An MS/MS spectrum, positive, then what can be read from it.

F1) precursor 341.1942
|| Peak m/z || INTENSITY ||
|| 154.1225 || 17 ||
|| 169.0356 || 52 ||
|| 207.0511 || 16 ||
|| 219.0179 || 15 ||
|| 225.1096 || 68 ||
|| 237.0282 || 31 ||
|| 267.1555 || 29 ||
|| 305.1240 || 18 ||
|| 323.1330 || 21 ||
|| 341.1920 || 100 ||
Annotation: Tentative composition C16H30NaO6+. This scan alone may not settle the call. tR 3.0 min.

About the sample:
Source given for the study: environmental samples
MS platform: Q Exactive
Method: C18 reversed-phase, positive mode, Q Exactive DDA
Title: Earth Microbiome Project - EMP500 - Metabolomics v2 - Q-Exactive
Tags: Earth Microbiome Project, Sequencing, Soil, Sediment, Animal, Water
